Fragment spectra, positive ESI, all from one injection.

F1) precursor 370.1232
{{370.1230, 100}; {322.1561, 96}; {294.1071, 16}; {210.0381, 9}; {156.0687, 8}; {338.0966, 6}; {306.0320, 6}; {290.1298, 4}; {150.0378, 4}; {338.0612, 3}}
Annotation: Tentative formulas, best first: C19H20N3O3S+, score 0.81. If right, neutral C19H19N3O3S, [M+H]+. Under C19H20N3O3S+: main product ions: 338.0966 C18H16N3O2S+, 322.1561 C19H20N3O2+, 294.1071 C17H16N3S+, 290.1298 C18H16N3O+, 210.0381 C13H8NS+, 150.0378 C8H8NS+. tR 3.3 min.

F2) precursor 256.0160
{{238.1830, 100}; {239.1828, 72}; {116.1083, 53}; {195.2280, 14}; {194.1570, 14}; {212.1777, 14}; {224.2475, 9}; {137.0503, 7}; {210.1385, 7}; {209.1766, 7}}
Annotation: Best ion formula, uncertain: C9H8Cl2N5+. A better scan would help confirm this. tR 3.4 min.

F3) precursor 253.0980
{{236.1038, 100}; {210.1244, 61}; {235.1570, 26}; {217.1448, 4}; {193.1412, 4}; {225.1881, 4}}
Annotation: Composition C15H13N2O2+; not identified further. A better scan would help confirm this. Some main peaks are unassigned, so the spectrum may be mixed. tR 3.5 min.

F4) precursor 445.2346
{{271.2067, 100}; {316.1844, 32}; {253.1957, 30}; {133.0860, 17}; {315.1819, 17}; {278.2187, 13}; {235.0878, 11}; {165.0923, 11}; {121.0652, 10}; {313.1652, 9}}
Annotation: Tentative formulas, best first: C24H33N2O6+, score 0.64. If right, neutral C24H32N2O6, [M+H]+. Under C24H33N2O6+: fragments: 315.1819 C16H27O6+, 313.1652 C16H25O6+, 271.2067 C19H27O+, 253.1957 C19H25+, 235.0878 C15H11N2O+, 165.0923 C10H13O2+, 121.0652 C8H9O+. tR 3.5 min.

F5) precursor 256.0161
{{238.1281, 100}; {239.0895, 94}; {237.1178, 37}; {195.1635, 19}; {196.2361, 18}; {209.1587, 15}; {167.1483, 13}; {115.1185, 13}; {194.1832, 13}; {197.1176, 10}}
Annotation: Best ion formula, uncertain: C9H8Cl2N5+. tR 3.6 min.

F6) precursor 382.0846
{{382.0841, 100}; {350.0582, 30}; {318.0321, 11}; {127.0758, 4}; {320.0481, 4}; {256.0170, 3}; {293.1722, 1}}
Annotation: Losses from the precursor: CH4O to 350.0582. Tentative formulas, best first: C20H17NO5P+, score 0.69. If right, neutral C20H16NO5P, [M+H]+. Under C20H17NO5P+: assigned ions: 350.0582 C19H13NO4P+, 320.0481 C18H11NO3P+, 256.0170 C13H7NO3P+. tR 3.6 min.

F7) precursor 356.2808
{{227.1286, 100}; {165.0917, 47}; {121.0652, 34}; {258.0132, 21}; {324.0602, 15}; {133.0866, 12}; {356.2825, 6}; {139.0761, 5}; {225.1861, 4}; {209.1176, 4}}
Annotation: [M+NH4]+ of C20H34O4; a weak lead is CC(C)(C)CC(C)(C)c1ccc(OCCOCCOCCO)cc1 or something close to it. Class: Benzene and substituted derivatives. tR 3.6 min.
Ranked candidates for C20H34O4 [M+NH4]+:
  CC(C)(C)CC(C)(C)c1ccc(OCCOCCOCCO)cc1, p=0.37
  CCCCCC(C)(C)c1ccc(OCCOCCOCCO)cc1, p=0.06
  none of these, p=0.57
Assigned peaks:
  121.0652: C8H9O+
  139.0761: C8H11O2+
  165.0917: C10H13O2+
  225.1861: C14H25O2+
  227.1286: C12H19O4+
  356.2825: C20H38NO4+ precursor

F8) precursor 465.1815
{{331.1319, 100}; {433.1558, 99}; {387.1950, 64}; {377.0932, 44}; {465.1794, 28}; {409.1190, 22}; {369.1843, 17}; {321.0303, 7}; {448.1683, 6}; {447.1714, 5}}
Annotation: Losses from the precursor: CH4O to 433.1558, C4H8 to 409.1190. Tentative formulas, best first: C20H35O8P2+, score 0.62. If right, neutral C20H34O8P2, [M+H]+. Under C20H35O8P2+: fragment formulas: 447.1714 C20H33O7P2+, 433.1558 C19H31O7P2+, 409.1190 C16H27O8P2+, 377.0932 C15H23O7P2+, 369.1843 C19H30O5P+, 321.0303 C11H15O7P2+. tR 3.6 min.

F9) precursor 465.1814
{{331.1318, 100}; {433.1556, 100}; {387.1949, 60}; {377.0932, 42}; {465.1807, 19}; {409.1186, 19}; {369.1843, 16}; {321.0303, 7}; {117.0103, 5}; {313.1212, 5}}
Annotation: Losses from the precursor: CH4O to 433.1556, C4H8 to 409.1186. Tentative formulas, best first: C20H35O8P2+, score 0.67. If right, neutral C20H34O8P2, [M+H]+. Under C20H35O8P2+: main product ions: 433.1556 C19H31O7P2+, 409.1186 C16H27O8P2+, 377.0932 C15H23O7P2+, 369.1843 C19H30O5P+, 321.0303 C11H15O7P2+, 313.1212 C15H22O5P+. tR 3.8 min.

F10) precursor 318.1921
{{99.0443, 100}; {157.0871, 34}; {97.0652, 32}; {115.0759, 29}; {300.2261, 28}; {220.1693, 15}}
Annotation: Best ion formula, uncertain: C15H28NO6+. tR 3.8 min.
Assigned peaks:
  97.0652: C6H9O+
  99.0443: C5H7O2+
  115.0759: C6H11O2+
  157.0871: C8H13O3+

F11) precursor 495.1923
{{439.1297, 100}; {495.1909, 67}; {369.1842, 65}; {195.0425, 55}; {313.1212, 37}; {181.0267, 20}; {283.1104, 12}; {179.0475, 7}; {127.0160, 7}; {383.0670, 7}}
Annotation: Losses from the precursor: C4H8 to 439.1297. Tentative formulas, best first: C21H37O9P2+, score 0.64. If right, neutral C21H36O9P2, [M+H]+. Under C21H37O9P2+: main product ions: 439.1297 C17H29O9P2+, 383.0670 C13H21O9P2+, 369.1842 C19H30O5P+, 313.1212 C15H22O5P+, 283.1104 C14H20O4P+, 195.0425 C6H12O5P+, 181.0267 C5H10O5P+, 179.0475 C6H12O4P+, 127.0160 C2H8O4P+. tR 3.8 min.

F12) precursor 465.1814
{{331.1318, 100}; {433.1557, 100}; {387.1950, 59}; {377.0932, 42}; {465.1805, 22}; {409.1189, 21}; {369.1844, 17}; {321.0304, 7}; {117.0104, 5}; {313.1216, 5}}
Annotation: Losses from the precursor: CH4O to 433.1557, C4H8 to 409.1189. Tentative formulas, best first: C20H35O8P2+, score 0.67. If right, neutral C20H34O8P2, [M+H]+. Under C20H35O8P2+: fragments: 433.1557 C19H31O7P2+, 409.1189 C16H27O8P2+, 377.0932 C15H23O7P2+, 369.1844 C19H30O5P+, 321.0304 C11H15O7P2+, 313.1216 C15H22O5P+. tR 3.9 min.

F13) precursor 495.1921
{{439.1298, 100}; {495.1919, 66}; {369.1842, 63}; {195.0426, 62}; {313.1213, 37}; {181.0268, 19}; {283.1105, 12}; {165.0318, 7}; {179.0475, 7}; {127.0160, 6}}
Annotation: Losses from the precursor: C4H8 to 439.1298. Tentative formulas, best first: C21H37O9P2+, score 0.82. If right, neutral C21H36O9P2, [M+H]+. Under C21H37O9P2+: main product ions: 439.1298 C17H29O9P2+, 369.1842 C19H30O5P+, 313.1213 C15H22O5P+, 283.1105 C14H20O4P+, 195.0426 C6H12O5P+, 181.0268 C5H10O5P+, 179.0475 C6H12O4P+, 165.0318 C5H10O4P+, 127.0160 C2H8O4P+. tR 4.0 min.

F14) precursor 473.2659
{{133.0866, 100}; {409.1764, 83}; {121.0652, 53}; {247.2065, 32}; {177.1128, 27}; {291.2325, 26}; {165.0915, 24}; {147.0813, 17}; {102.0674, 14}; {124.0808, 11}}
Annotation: Fragments with one fitting formula: 133.0866 C6H13O3+, 121.0652 C8H9O+. tR 4.0 min.

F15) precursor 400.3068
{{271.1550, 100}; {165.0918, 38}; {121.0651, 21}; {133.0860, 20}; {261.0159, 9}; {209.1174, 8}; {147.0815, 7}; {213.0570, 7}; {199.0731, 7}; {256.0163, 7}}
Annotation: [M+NH4]+ of C22H38O5; a weak lead is Triton X-45(n=4), CC(C)(C)CC(C)(C)c1ccc(OCCOCCOCCOCCO)cc1 or something close to it. tR 4.0 min.
Ranked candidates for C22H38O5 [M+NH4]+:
  Triton X-45(n=4), CC(C)(C)CC(C)(C)c1ccc(OCCOCCOCCOCCO)cc1, p=0.42
  CCCCCC(C)(C)c1ccc(OCCOCCOCCOCCO)cc1, p=0.04
  none of these, p=0.54
Assigned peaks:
  121.0651: C8H9O+
  147.0815: C10H11O+
  165.0918: C10H13O2+
  209.1174: C12H17O3+
  271.1550: C14H23O5+

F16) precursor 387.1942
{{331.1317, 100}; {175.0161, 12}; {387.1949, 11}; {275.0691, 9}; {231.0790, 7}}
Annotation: Losses from the precursor: C4H8 to 331.1317. Tentative formulas, best first: C19H32O6P+, score 0.57; C24H28NaO3+, score 0.09. Under C19H32O6P+: fragment formulas: 331.1317 C15H24O6P+, 275.0691 C11H16O6P+, 231.0790 C10H16O4P+, 175.0161 C6H8O4P+. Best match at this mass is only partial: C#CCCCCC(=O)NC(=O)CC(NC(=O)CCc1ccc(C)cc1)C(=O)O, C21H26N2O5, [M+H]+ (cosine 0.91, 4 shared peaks). tR 4.0 min.

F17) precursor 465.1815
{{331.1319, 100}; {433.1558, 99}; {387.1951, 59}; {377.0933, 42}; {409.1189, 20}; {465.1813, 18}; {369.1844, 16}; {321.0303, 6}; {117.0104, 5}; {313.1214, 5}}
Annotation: Losses from the precursor: CH4O to 433.1558, C4H8 to 409.1189. Tentative formulas, best first: C20H35O8P2+, score 0.62. If right, neutral C20H34O8P2, [M+H]+. Under C20H35O8P2+: peaks explained: 433.1558 C19H31O7P2+, 409.1189 C16H27O8P2+, 377.0933 C15H23O7P2+, 369.1844 C19H30O5P+, 321.0303 C11H15O7P2+, 313.1214 C15H22O5P+. tR 4.1 min.

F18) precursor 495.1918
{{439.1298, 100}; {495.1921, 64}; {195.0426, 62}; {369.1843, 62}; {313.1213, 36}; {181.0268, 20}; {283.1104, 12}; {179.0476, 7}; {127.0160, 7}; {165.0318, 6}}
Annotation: Losses from the precursor: C4H8 to 439.1298. Tentative formulas, best first: C21H37O9P2+, score 0.68. If right, neutral C21H36O9P2, [M+H]+. Under C21H37O9P2+: peaks explained: 439.1298 C17H29O9P2+, 369.1843 C19H30O5P+, 313.1213 C15H22O5P+, 283.1104 C14H20O4P+, 195.0426 C6H12O5P+, 181.0268 C5H10O5P+, 179.0476 C6H12O4P+, 165.0318 C5H10O4P+, 127.0160 C2H8O4P+. tR 4.2 min.

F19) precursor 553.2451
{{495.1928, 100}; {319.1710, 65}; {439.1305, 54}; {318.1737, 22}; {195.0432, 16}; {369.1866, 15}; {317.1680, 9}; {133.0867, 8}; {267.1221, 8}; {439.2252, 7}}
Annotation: Best ion formula, uncertain: C29H38NaO9+. A better scan would help confirm this. Some main peaks are unassigned, so the spectrum may be mixed. tR 4.2 min.

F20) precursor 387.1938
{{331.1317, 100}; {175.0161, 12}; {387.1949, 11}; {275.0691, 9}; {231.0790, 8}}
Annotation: Losses from the precursor: C4H8 to 331.1317. Tentative formulas, best first: C19H32O6P+, score 0.53. Under C19H32O6P+: assigned ions: 331.1317 C15H24O6P+, 275.0691 C11H16O6P+, 231.0790 C10H16O4P+, 175.0161 C6H8O4P+. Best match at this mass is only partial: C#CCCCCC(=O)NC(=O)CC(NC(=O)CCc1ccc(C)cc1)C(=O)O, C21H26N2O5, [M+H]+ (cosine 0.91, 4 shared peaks). tR 4.2 min.

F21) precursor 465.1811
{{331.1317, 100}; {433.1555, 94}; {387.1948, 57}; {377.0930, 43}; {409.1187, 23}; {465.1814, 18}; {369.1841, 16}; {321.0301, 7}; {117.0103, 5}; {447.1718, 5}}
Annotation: Losses from the precursor: CH4O to 433.1555, C4H8 to 409.1187. Tentative formulas, best first: C20H35O8P2+, score 0.65. If right, neutral C20H34O8P2, [M+H]+. Under C20H35O8P2+: assigned ions: 447.1718 C20H33O7P2+, 433.1555 C19H31O7P2+, 409.1187 C16H27O8P2+, 377.0930 C15H23O7P2+, 369.1841 C19H30O5P+, 321.0301 C11H15O7P2+. tR 4.3 min.

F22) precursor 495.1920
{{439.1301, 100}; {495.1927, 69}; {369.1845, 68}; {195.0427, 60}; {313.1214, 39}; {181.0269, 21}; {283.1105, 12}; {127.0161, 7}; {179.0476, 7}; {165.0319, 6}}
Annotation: Losses from the precursor: C4H8 to 439.1301. Tentative formulas, best first: C21H37O9P2+, score 0.82. If right, neutral C21H36O9P2, [M+H]+. Under C21H37O9P2+: fragments: 439.1301 C17H29O9P2+, 369.1845 C19H30O5P+, 313.1214 C15H22O5P+, 283.1105 C14H20O4P+, 195.0427 C6H12O5P+, 181.0269 C5H10O5P+, 179.0476 C6H12O4P+, 165.0319 C5H10O4P+, 127.0161 C2H8O4P+. tR 4.3 min.

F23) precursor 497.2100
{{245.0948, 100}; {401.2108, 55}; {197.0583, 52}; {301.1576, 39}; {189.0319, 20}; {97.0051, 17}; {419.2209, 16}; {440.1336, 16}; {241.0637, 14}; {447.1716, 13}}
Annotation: Best ion formula, uncertain: C21H39O9P2+. tR 4.3 min.
Assigned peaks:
  97.0051: CH6O3P+
  189.0319: C7H10O4P+
  197.0583: C6H14O5P+
  241.0637: C11H14O4P+
  245.0948: C11H18O4P+
  301.1576: C15H26O4P+
  401.2108: C20H34O6P+ (CH5O3P lost)
  447.1716: C20H33O7P2+ (CH6O2 lost)

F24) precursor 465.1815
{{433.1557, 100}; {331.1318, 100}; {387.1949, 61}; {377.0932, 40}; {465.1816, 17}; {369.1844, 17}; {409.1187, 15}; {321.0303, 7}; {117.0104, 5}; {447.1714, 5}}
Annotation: Losses from the precursor: CH4O to 433.1557, C4H8 to 409.1187. Tentative formulas, best first: C20H35O8P2+, score 0.65. If right, neutral C20H34O8P2, [M+H]+. Under C20H35O8P2+: peaks explained: 447.1714 C20H33O7P2+, 433.1557 C19H31O7P2+, 409.1187 C16H27O8P2+, 377.0932 C15H23O7P2+, 369.1844 C19H30O5P+, 321.0303 C11H15O7P2+. tR 4.4 min.

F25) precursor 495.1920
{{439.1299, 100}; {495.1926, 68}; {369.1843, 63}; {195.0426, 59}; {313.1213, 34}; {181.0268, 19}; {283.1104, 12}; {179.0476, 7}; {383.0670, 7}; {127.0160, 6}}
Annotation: Losses from the precursor: C4H8 to 439.1299. Tentative formulas, best first: C21H37O9P2+, score 0.82. If right, neutral C21H36O9P2, [M+H]+. Under C21H37O9P2+: fragments: 439.1299 C17H29O9P2+, 383.0670 C13H21O9P2+, 369.1843 C19H30O5P+, 313.1213 C15H22O5P+, 283.1104 C14H20O4P+, 195.0426 C6H12O5P+, 181.0268 C5H10O5P+, 179.0476 C6H12O4P+, 127.0160 C2H8O4P+. tR 4.5 min.

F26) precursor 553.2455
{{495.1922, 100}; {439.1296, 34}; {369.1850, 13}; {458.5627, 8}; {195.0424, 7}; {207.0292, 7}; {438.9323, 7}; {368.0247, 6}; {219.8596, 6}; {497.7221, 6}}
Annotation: Unassigned. tR 4.5 min.

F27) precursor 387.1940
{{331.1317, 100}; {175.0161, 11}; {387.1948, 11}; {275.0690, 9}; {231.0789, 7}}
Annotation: Losses from the precursor: C4H8 to 331.1317. Tentative formulas, best first: C19H32O6P+, score 0.56; C24H28NaO3+, score 0.09. Under C19H32O6P+: peaks explained: 331.1317 C15H24O6P+, 275.0690 C11H16O6P+, 231.0789 C10H16O4P+, 175.0161 C6H8O4P+. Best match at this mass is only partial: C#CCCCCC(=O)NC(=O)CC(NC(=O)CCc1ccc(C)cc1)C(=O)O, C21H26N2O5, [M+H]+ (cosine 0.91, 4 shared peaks). tR 4.6 min.

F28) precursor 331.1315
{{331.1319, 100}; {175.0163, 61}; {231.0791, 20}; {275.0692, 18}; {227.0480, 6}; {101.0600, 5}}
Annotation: Best ion formula, uncertain: C15H24O6P+. tR 4.6 min.
Ranked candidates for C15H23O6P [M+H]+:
  CCCCOP(=O)(OCC1(CO)COC1)Oc1ccccc1 (in silico), p=0.15
  none of these, p=0.85
Assigned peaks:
  101.0600: C5H9O2+
  175.0163: C6H8O4P+
  227.0480: C10H12O4P+
  231.0791: C10H16O4P+
  275.0692: C11H16O6P+ (C4H8 lost)
  331.1319: C15H24O6P+ precursor

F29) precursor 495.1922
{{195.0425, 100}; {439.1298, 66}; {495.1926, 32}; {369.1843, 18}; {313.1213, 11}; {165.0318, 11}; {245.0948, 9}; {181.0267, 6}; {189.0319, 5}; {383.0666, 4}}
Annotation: Losses from the precursor: C4H8 to 439.1298. Tentative formulas, best first: C21H37O9P2+, score 0.69. If right, neutral C21H36O9P2, [M+H]+. Under C21H37O9P2+: main product ions: 439.1298 C17H29O9P2+, 383.0666 C13H21O9P2+, 369.1843 C19H30O5P+, 313.1213 C15H22O5P+, 245.0948 C11H18O4P+, 195.0425 C6H12O5P+, 189.0319 C7H10O4P+, 181.0267 C5H10O5P+, 165.0318 C5H10O4P+. tR 4.6 min.

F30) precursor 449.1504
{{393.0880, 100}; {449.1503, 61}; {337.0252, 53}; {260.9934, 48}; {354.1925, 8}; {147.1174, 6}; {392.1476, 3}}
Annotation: Losses from the precursor: C4H8 to 393.0880. Fragments with one fitting formula: 147.1174 C11H15+. tR 4.7 min.

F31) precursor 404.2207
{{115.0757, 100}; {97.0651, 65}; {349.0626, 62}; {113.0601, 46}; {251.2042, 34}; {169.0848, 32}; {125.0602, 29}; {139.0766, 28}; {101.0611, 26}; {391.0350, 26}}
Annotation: Fragments with one fitting formula: 139.0766 C8H11O2+, 125.0602 C7H9O2+, 115.0757 C6H11O2+, 113.0601 C6H9O2+, 97.0651 C6H9O+. tR 4.7 min.

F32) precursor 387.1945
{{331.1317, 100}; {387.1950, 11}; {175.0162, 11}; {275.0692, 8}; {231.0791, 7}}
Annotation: Losses from the precursor: C4H8 to 331.1317. Tentative formulas, best first: C19H32O6P+, score 0.45. tR 4.7 min.

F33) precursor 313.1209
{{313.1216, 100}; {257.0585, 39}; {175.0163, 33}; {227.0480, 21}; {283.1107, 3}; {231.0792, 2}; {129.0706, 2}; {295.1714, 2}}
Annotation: Losses from the precursor: C4H8 to 257.0585. Tentative formulas, best first: C15H22O5P+, score 0.62; C20H18NaO2+, score 0.14. If right, neutral C15H21O5P, [M+H]+. Under C15H22O5P+: peaks explained: 283.1107 C14H20O4P+, 257.0585 C11H14O5P+, 231.0792 C10H16O4P+, 227.0480 C10H12O4P+, 175.0163 C6H8O4P+, 129.0706 C10H9+. tR 4.8 min.

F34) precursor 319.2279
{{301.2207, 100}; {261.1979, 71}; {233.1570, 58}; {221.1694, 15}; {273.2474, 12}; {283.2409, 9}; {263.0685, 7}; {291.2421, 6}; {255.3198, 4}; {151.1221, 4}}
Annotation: Composition C20H31O3+; not identified further. A better scan would help confirm this. Some main peaks are unassigned, so the spectrum may be mixed. tR 4.8 min.

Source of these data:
Acquired on: LTQ Velos ETD
Method: lipidomics LC-MS/MS positive mode
Run type: pooled QC
Dataset: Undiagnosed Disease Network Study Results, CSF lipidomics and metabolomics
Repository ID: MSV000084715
